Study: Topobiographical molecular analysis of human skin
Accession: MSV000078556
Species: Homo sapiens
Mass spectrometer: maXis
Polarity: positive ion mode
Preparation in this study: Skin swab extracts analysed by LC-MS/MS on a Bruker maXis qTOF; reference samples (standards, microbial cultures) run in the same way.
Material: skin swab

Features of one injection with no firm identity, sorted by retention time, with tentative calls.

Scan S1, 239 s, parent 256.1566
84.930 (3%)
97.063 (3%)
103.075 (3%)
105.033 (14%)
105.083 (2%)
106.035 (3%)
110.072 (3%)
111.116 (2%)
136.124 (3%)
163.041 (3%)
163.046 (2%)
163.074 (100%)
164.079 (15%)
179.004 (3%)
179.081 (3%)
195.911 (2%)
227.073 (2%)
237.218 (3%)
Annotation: Tentative composition C13H22NO4+. A better scan would help confirm this.
Peak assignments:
  163.074 C10H11O2+
  105.033 C7H5O+

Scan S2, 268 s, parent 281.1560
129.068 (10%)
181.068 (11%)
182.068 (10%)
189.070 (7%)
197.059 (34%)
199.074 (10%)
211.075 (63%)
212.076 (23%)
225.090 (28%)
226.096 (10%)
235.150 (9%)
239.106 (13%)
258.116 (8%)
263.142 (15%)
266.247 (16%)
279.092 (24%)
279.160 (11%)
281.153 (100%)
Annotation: Tentative composition C19H21O2+.
Peak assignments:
  281.153 precursor
  263.142 C19H19O+
  239.106 C16H15O2+
  225.090 C15H13O2+
  211.075 C14H11O2+
  199.074 C13H11O2+
  197.059 C13H9O2+
  129.068 C10H9+
Candidates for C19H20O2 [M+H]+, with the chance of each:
  0.33 4-O-Methylhonokiol, C=CCc1ccc(O)c(-c2ccc(OC)c(CC=C)c2)c1
  0.67 not listed

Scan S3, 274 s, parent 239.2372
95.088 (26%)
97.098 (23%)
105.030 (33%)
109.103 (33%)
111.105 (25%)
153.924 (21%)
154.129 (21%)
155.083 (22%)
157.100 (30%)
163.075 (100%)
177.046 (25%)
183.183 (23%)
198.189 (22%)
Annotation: Tentative composition C16H31O+. This ion alone may not settle the call. Some main peaks are unassigned, so the spectrum may be mixed.
